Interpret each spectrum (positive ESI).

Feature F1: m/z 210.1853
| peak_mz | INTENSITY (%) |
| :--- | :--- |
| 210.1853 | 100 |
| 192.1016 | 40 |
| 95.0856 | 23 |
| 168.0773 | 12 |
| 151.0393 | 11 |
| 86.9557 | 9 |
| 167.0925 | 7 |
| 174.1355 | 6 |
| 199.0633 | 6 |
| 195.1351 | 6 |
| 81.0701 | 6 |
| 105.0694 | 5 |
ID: The ion is C13H24NO+. A better scan would help confirm this. Observed at 548 s.

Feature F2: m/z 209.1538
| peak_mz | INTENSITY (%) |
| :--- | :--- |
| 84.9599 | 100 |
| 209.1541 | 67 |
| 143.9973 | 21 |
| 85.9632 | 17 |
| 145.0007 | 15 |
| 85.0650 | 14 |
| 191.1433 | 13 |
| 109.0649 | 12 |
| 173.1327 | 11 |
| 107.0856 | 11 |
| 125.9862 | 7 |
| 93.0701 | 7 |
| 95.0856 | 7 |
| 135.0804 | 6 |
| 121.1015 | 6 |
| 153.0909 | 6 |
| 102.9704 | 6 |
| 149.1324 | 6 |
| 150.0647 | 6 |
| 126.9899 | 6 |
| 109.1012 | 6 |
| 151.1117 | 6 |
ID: The ion is C13H21O2+. A better scan would help confirm this. Some main peaks are unassigned, so the spectrum may be mixed. Observed at 520 s.

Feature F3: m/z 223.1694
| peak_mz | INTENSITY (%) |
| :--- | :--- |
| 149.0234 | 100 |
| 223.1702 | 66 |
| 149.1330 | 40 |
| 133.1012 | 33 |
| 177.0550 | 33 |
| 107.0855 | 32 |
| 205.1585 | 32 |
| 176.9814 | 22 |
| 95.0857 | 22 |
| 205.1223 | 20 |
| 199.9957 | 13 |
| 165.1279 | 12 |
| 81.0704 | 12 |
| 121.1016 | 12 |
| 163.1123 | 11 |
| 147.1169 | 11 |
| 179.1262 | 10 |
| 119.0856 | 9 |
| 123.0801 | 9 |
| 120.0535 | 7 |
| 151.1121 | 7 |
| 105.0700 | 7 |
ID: The ion is C14H23O2+. Observed at 529 s.
Assigned peaks: 223.1702: precursor; 205.1585: C14H21O+ (H2O lost); 165.1279: C11H17O+ (C3H6O lost); 163.1123: C11H15O+ (C3H8O lost); 151.1121: C10H15O+ (C4H8O lost); 149.1330: C11H17+ (C3H6O2 lost); 147.1169: C11H15+ (C3H8O2 lost); 133.1012: C10H13+ (C4H10O2 lost); 123.0801: C8H11O+; 121.1016: C9H13+; 119.0856: C9H11+; 107.0855: C8H11+; 105.0700: C8H9+; 95.0857: C7H11+; 81.0704: C6H9+

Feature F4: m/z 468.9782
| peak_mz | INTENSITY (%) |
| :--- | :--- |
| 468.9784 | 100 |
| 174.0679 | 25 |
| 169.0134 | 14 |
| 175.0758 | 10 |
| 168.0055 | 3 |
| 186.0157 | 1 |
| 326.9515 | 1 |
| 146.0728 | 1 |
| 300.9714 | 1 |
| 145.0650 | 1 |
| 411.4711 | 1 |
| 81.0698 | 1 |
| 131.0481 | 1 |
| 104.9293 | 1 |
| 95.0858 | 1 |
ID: Ranked ion formulas (unconfirmed): C15H11NaO14P+ (90% of fragment height). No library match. Observed at 494 s.

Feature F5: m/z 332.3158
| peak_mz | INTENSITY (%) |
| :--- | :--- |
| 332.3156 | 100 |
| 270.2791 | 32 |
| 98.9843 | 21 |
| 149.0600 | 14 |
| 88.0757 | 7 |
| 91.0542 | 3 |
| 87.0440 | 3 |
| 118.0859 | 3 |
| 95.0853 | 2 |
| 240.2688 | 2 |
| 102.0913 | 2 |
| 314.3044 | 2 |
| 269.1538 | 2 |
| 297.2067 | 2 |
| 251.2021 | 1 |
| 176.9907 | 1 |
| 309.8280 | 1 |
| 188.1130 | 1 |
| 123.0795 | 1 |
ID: Best ion formula, uncertain: C19H42NO3+. Observed at 561 s.
Assigned peaks: 332.3156: precursor; 270.2791: C17H36NO+ (C2H6O2 lost); 240.2688: C16H34N+ (C3H8O3 lost); 118.0859: C5H12NO2+; 102.0913: C5H12NO+; 95.0853: C7H11+; 91.0542: C7H7+; 88.0757: C4H10NO+; 87.0440: C4H7O2+

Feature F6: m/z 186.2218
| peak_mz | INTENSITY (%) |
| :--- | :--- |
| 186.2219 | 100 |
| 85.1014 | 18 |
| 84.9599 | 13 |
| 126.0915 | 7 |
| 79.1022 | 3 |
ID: The ion is C12H28N+. Observed at 525 s.

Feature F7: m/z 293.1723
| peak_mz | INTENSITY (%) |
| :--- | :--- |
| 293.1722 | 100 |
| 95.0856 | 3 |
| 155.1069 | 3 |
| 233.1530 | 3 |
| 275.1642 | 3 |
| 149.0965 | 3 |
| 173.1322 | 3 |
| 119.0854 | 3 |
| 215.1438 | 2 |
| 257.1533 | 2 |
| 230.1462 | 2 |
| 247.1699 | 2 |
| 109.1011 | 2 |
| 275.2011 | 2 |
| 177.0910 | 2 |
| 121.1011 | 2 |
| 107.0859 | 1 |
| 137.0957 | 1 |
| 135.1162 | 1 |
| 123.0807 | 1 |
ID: Best ion formula, uncertain: C15H26NaO4+. A better scan would help confirm this. Observed at 502 s.
Assigned peaks: 293.1722: precursor; 233.1530: C15H21O2+ (H5NaO2 lost); 215.1438: C15H19O+ (H7NaO3 lost); 173.1322: C13H17+; 155.1069: C9H15O2+; 149.0965: C10H13O+; 137.0957: C9H13O+; 135.1162: C10H15+; 123.0807: C8H11O+; 121.1011: C9H13+; 119.0854: C9H11+; 109.1011: C8H13+; 107.0859: C8H11+; 95.0856: C7H11+

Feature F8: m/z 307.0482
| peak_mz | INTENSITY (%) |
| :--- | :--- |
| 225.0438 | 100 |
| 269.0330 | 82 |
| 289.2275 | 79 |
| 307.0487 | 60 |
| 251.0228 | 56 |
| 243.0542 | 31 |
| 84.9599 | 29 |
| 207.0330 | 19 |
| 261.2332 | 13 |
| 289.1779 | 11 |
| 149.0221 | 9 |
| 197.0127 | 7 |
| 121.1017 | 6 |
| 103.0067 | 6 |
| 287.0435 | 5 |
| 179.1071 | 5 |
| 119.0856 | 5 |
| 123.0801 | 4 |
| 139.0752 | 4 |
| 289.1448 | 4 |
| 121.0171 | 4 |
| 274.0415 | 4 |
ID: Reads as metal adduct ion. Observed at 538 s.

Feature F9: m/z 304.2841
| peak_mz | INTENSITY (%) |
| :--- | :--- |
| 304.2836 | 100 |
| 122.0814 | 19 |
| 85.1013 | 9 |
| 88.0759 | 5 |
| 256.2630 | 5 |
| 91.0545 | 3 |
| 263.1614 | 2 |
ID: [M+H]+ of C17H37NO3; a weak lead is N,N-bis(2-hydroxyethyl)tridecan-1-amine oxide, CCCCCCCCCCCCC[N+]([O-])(CCO)CCO or something close to it. Observed at 541 s.
Assigned peaks: 304.2836: precursor; 256.2630: C16H34NO+ (CH4O2 lost); 122.0814: C4H12NO3+; 91.0545: C7H7+; 88.0759: C4H10NO+; 85.1013: C6H13+
Structure candidates for C17H37NO3 [M+H]+, most likely first: N,N-bis(2-hydroxyethyl)tridecan-1-amine oxide, CCCCCCCCCCCCC[N+]([O-])(CCO)CCO: 63%; something else: 37%

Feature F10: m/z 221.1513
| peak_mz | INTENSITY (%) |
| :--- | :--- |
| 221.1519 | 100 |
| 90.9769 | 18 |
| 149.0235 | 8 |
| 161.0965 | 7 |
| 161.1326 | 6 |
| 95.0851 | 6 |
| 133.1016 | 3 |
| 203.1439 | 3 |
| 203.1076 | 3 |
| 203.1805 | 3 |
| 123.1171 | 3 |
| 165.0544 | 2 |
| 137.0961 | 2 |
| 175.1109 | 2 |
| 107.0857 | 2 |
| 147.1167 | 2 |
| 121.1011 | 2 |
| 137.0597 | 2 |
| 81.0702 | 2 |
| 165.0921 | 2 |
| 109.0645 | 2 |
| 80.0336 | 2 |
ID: The ion is C12H22NaO2+. Another ion of the same compound would help confirm this. Observed at 558 s.

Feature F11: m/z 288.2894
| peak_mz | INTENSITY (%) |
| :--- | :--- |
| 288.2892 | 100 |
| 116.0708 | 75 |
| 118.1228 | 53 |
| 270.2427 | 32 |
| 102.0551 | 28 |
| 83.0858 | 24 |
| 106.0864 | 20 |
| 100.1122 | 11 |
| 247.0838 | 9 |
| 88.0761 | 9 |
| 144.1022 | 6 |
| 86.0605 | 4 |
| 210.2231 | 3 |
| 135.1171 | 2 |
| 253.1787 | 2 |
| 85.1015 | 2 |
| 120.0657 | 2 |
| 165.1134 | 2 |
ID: Best ion formula, uncertain: C17H38NO2+. A better scan would help confirm this. Observed at 535 s.

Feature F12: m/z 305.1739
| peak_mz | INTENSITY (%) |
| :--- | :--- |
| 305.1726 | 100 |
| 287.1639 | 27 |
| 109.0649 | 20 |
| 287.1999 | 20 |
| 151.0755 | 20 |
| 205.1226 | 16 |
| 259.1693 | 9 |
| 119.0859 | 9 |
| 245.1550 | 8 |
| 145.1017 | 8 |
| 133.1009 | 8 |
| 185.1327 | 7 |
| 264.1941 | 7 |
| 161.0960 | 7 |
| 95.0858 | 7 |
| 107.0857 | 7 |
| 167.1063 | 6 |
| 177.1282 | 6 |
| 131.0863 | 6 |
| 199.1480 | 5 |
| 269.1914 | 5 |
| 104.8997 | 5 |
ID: Losses from the precursor: H2O to 287.1639, CH2O2 to 259.1693. Small ions: 145.1017 C11H13+, 133.1009 C10H13+, 131.0863 C10H11+, 119.0859 C9H11+, 109.0649 C7H9O+, 107.0857 C8H11+, 95.0858 C7H11+. No confident formula. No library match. Observed at 546 s.

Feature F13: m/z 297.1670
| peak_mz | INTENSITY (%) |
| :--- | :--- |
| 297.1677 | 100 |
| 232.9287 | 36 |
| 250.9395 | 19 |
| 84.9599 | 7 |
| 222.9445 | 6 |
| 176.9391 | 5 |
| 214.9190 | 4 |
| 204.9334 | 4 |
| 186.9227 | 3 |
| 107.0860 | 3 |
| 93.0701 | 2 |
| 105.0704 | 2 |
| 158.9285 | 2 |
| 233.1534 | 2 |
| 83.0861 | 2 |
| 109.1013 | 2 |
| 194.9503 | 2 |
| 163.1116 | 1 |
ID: Reads as inorganic or metal-containing ion. Observed at 505 s.

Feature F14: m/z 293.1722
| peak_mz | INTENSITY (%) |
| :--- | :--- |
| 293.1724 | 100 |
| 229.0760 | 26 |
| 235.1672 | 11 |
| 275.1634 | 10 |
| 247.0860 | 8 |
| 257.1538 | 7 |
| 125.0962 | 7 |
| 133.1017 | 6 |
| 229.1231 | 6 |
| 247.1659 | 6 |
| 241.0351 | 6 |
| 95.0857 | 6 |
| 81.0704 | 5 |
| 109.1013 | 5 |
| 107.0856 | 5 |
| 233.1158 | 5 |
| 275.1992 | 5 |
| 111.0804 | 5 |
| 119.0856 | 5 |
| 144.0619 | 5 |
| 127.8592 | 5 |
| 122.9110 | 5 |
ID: The ion is C15H26NaO4+. Another ion of the same compound would help confirm this. Observed at 541 s.

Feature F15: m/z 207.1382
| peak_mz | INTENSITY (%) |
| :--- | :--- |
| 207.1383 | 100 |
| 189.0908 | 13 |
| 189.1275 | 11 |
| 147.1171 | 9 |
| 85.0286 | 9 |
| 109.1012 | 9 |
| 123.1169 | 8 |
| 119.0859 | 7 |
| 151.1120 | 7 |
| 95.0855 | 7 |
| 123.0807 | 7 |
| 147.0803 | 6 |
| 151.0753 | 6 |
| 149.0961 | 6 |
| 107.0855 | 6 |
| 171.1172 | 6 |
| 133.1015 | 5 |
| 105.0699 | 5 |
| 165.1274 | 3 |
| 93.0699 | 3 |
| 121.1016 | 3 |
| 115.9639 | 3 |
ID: The ion is C13H19O2+. Observed at 506 s.
Assigned peaks: 207.1383: precursor; 189.1275: C13H17O+ (H2O lost); 171.1172: C13H15+ (2 H2O lost); 165.1274: C11H17O+ (C2H2O lost); 151.1120: C10H15O+ (C3H4O lost); 151.0753: C9H11O2+ (C4H8 lost); 149.0961: C10H13O+ (C3H6O lost); 147.1171: C11H15+ (C2H4O2 lost); 147.0803: C10H11O+ (C3H8O lost); 133.1015: C10H13+ (C3H6O2 lost); 123.1169: C9H15+ (C4H4O2 lost); 123.0807: C8H11O+ (C5H8O lost); 121.1016: C9H13+ (C4H6O2 lost); 119.0859: C9H11+ (C4H8O2 lost); 109.1012: C8H13+ (C5H6O2 lost); 107.0855: C8H11+; 105.0699: C8H9+; 95.0855: C7H11+; 93.0699: C7H9+; 85.0286: C4H5O2+

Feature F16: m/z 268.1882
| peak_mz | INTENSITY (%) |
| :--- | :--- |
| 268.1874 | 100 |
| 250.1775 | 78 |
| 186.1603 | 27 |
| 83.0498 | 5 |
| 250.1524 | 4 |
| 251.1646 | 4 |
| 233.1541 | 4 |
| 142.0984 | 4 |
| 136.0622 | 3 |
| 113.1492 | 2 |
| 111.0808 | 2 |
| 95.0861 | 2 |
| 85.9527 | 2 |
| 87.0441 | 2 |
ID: Losses from the precursor: H2O to 250.1775. No confident formula. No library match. Observed at 487 s.

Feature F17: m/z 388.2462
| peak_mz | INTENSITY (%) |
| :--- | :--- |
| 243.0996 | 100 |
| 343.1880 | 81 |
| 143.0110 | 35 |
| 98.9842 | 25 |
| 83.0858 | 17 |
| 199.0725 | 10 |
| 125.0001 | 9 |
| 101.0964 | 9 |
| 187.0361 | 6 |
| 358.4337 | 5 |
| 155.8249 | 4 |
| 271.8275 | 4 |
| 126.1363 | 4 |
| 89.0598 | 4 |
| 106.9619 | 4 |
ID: C16H39NO7P+; most likely C16H35O7P as [M+NH4]+. No structure assigned. Class: Organic phosphoric acids and derivatives. Observed at 493 s.
Assigned peaks: 343.1880: C14H32O7P+ (C2H7N lost); 243.0996: C8H20O6P+; 199.0725: C6H16O5P+; 187.0361: C4H12O6P+; 143.0110: C2H8O5P+; 125.0001: C2H6O4P+; 101.0964: C6H13O+; 98.9842: H4O4P+; 89.0598: C4H9O2+; 83.0858: C6H11+
Structure candidates for C16H35O7P [M+NH4]+, most likely first: CCCCOCCOP(=O)(OCCOCC)OCCOCCCC (in silico): 10%; something else: 90%

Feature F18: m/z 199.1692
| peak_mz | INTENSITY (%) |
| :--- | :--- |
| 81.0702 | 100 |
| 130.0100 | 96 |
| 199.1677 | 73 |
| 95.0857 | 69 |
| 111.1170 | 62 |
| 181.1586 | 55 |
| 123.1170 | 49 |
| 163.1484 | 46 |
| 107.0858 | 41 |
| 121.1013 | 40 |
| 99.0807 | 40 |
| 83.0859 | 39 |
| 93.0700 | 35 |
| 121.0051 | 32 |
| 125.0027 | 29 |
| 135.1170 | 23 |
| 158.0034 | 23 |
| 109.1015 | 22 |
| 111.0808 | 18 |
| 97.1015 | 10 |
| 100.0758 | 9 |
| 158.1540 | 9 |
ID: Losses from the precursor: H2O to 181.1586, 2 H2O to 163.1484. Small ions: 158.1540 C9H20NO+, 123.1170 C9H15+, 111.1170 C8H15+, 111.0808 C7H11O+, 109.1015 C8H13+, 99.0807 C6H11O+, 97.1015 C7H13+, 95.0857 C7H11+, 83.0859 C6H11+, 81.0702 C6H9+. No confident formula. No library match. Observed at 537 s.

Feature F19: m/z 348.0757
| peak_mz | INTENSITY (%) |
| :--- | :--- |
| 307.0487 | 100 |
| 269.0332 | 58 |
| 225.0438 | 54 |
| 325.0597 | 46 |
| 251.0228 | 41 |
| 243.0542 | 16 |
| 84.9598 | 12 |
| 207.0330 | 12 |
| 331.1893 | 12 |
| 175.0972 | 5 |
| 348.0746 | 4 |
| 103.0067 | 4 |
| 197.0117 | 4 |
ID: Reads as metal adduct ion. Observed at 539 s.

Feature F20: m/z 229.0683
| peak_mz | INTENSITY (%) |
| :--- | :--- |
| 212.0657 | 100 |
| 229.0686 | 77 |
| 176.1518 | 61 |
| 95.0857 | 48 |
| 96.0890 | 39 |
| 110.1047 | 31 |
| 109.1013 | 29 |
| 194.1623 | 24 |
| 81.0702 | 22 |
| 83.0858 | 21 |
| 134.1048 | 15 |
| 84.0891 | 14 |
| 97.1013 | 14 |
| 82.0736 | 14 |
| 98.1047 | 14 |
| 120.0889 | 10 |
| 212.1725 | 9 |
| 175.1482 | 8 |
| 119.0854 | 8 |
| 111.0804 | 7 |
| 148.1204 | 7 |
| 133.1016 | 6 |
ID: Best ion formula, uncertain: C14H13OS+. Observed at 489 s.

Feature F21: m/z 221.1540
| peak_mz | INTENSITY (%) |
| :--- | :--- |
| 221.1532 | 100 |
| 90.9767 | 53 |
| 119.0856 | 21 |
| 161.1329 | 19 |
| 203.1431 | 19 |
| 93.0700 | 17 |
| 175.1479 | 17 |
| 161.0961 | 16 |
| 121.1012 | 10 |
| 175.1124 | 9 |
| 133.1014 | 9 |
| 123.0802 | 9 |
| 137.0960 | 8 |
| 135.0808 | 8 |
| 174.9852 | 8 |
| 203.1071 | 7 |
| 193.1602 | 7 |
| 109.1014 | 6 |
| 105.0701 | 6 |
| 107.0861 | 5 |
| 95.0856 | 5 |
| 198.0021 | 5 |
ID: The ion is C14H21O2+. Observed at 520 s.
Assigned peaks: 221.1532: precursor; 203.1431: C14H19O+ (H2O lost); 175.1479: C13H19+ (CH2O2 lost); 175.1124: C12H15O+ (C2H6O lost); 161.1329: C12H17+ (C2H4O2 lost); 161.0961: C11H13O+ (C3H8O lost); 137.0960: C9H13O+ (C5H8O lost); 135.0808: C9H11O+ (C5H10O lost); 133.1014: C10H13+ (C4H8O2 lost); 123.0802: C8H11O+ (C6H10O lost); 121.1012: C9H13+; 119.0856: C9H11+; 109.1014: C8H13+; 107.0861: C8H11+; 105.0701: C8H9+; 95.0856: C7H11+; 93.0700: C7H9+

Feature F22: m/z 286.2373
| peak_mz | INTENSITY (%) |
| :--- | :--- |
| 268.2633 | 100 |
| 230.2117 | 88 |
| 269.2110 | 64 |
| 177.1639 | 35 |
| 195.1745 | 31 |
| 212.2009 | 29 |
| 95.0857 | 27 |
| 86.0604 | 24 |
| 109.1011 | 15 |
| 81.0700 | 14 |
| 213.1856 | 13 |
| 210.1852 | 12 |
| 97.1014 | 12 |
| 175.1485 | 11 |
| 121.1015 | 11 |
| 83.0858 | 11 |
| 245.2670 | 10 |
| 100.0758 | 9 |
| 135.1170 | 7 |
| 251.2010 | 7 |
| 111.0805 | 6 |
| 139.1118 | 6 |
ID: C16H32NO3+; most likely C16H31NO3 as [M+H]+. No structure assigned. Observed at 556 s.
Assigned peaks: 269.2110: C16H29O3+ (NH3 lost); 251.2010: C16H27O2+ (H2O + NH3 lost); 230.2117: C13H28NO2+ (C3H4O lost); 213.1856: C13H25O2+ (C3H7NO lost); 212.2009: C13H26NO+ (C3H6O2 lost); 210.1852: C13H24NO+ (C3H8O2 lost); 195.1745: C13H23O+ (C3H9NO2 lost); 177.1639: C13H21+; 175.1485: C13H19+; 139.1118: C9H15O+; 135.1170: C10H15+; 121.1015: C9H13+; 111.0805: C7H11O+; 109.1011: C8H13+; 100.0758: C5H10NO+; 97.1014: C7H13+; 95.0857: C7H11+; 86.0604: C4H8NO+; 83.0858: C6H11+; 81.0700: C6H9+

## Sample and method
Source given for the study: environmental samples
Instrument: Q-Exactive
Preparation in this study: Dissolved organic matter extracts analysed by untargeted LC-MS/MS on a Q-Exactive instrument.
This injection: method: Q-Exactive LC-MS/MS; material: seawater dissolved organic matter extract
Dataset: DOM Scripps Pier - 02162016
Keywords: dissolved organic matter, metabolomics, non-targted LC-MS/MS
